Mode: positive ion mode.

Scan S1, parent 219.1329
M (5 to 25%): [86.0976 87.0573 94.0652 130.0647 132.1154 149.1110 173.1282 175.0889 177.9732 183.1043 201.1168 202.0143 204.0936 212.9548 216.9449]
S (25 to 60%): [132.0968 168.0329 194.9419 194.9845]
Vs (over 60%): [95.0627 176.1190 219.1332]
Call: The ion is C9H19N2O4+. A better scan would help confirm this. Much of the strong signal is not assigned to this ion. tR 47 s.

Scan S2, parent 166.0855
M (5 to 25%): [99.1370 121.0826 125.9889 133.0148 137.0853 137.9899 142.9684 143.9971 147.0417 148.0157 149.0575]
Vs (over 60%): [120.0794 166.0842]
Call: Ranked ion formulas (unconfirmed): C9H12NO2+ 0.42. Neutral losses: CH2O2 to 120.0794. tR 48 s.

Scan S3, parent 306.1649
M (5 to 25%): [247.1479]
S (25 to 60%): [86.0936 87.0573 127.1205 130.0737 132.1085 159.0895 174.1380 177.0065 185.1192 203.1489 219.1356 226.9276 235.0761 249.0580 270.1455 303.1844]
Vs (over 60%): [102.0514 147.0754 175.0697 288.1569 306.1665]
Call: The ion is C12H24N3O6+. A better scan would help confirm this. tR 52 s.

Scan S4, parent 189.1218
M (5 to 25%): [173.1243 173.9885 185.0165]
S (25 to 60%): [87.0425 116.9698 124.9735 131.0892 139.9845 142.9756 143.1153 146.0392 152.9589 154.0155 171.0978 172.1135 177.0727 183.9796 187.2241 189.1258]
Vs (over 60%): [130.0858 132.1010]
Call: The ion is C8H17N2O3+. A better scan would help confirm this. Much of the strong signal is not assigned to this ion. tR 53 s.

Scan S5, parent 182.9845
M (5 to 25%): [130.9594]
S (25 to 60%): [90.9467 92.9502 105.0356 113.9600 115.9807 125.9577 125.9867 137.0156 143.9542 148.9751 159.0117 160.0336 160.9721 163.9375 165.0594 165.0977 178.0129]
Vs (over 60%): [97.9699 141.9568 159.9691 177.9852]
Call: Reads as inorganic or metal-containing ion. A better scan would help confirm this. tR 54 s.

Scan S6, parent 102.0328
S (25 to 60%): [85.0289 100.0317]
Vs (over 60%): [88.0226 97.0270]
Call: Tentative composition C7H4N+. Possibly formed in the source. Much of the strong signal is not assigned to this ion. tR 58 s.

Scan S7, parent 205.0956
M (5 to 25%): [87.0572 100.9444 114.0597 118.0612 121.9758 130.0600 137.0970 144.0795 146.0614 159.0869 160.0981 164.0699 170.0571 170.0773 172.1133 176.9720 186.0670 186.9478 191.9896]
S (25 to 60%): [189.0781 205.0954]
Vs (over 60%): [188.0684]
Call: Tentative composition C11H13N2O2+. tR 59 s.

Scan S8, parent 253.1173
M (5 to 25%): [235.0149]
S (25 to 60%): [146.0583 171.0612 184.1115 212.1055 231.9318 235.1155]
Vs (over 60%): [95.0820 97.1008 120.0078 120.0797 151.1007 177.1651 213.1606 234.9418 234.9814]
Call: Tentative composition C12H17N2O4+. A better scan would help confirm this. Much of the strong signal is not assigned to this ion. tR 63 s.

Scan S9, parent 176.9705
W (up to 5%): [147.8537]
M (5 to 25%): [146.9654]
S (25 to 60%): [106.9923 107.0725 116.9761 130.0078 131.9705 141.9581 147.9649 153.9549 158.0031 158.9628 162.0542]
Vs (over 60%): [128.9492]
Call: Tentative composition CH7O6P2+. Much of the strong signal is not assigned to this ion. tR 63 s.

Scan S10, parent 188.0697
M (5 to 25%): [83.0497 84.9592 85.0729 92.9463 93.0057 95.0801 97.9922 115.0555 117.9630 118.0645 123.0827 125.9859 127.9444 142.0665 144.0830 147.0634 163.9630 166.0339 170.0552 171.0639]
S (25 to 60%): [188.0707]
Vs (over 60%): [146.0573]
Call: Tentative composition C11H10NO2+. Much of the strong signal is not assigned to this ion. tR 65 s.

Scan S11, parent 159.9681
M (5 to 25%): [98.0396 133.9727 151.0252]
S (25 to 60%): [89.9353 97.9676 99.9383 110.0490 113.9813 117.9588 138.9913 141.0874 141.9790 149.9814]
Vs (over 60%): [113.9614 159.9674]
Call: Reads as inorganic or metal-containing ion. A better scan would help confirm this. tR 75 s.

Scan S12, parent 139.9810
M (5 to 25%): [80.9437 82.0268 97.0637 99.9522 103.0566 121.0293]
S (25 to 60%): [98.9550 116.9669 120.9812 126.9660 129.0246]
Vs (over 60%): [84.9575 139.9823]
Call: Reads as inorganic or metal-containing ion. A better scan would help confirm this. tR 78 s.

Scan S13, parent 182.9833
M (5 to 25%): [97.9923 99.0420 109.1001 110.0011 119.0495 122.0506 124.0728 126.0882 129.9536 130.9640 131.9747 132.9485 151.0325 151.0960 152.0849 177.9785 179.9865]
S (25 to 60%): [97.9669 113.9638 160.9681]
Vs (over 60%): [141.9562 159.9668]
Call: Reads as inorganic or metal-containing ion. A better scan would help confirm this. tR 78 s.

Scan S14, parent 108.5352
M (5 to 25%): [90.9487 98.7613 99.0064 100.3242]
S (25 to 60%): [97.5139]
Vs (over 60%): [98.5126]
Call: Reads as inorganic or metal-containing ion. A better scan would help confirm this. tR 82 s.

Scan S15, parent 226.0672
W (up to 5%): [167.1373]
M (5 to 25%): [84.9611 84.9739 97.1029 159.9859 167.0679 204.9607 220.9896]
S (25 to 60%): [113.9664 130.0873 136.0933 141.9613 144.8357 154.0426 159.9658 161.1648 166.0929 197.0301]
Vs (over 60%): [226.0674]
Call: No annotation. tR 83 s.

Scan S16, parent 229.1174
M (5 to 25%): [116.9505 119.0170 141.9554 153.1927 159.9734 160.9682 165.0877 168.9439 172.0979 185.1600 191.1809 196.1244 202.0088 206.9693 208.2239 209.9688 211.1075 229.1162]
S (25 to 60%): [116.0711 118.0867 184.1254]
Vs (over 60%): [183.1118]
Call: C10H17N2O4+; most likely C10H16N2O4 as [M+H]+. No structure assigned. Class: Carboxylic acids and derivatives. A better scan would help confirm this. tR 87 s.
Peaks:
  229.1162 = precursor
  211.1075 = C10H15N2O3+
  183.1118 = C9H15N2O2+
  172.0979 = C8H14NO3+
  165.0877 = C5H13N2O4+
  118.0867 = C5H12NO2+
  116.0711 = C5H10NO2+
Chance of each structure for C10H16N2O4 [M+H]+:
  Pyroglutamylvaline, CC(C)C(NC(=O)C1CCC(=O)N1)C(=O)O (0.24)
  other (0.76)

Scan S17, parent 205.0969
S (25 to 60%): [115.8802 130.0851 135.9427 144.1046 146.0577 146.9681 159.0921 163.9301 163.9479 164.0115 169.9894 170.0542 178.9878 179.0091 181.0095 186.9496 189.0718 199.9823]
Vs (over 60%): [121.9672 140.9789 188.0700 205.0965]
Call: C11H13N2O2+; most likely C11H12N2O2 as [M+H]+. No structure assigned. Much of the strong signal is not assigned to this ion. tR 92 s.

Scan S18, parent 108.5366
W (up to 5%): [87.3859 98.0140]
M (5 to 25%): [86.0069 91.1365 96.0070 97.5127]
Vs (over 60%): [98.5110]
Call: Reads as inorganic or metal-containing ion. A better scan would help confirm this. tR 93 s.

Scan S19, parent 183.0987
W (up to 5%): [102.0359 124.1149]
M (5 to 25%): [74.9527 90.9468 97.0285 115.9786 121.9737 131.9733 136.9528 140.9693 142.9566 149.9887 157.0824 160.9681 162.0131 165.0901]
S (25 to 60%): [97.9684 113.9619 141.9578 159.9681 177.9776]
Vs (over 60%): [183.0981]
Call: Reads as inorganic or metal-containing ion. tR 99 s.

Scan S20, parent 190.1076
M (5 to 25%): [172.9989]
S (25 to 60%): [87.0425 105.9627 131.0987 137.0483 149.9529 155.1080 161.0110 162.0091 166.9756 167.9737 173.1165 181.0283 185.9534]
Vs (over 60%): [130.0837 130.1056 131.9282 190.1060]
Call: Tentative composition C8H16NO4+. Another ion of the same compound would help confirm this. Much of the strong signal is not assigned to this ion. tR 101 s.

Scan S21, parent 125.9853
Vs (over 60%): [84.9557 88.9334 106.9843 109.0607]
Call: Reads as inorganic or metal-containing ion. A better scan would help confirm this. tR 113 s.

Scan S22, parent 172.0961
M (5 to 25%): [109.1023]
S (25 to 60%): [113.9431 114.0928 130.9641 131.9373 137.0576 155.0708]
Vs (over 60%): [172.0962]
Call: Tentative composition C8H14NO3+. A better scan would help confirm this. tR 113 s.

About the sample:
Source: Homo sapiens
Instrument: maXis
Study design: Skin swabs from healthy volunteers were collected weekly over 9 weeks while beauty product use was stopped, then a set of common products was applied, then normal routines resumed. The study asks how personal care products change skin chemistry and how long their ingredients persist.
Run details: time: week 0; method: C18 positive ESI, maXis Q-TOF; treatment: personal products before study; material: skin swab, Arm; clinical group: healthy
Project: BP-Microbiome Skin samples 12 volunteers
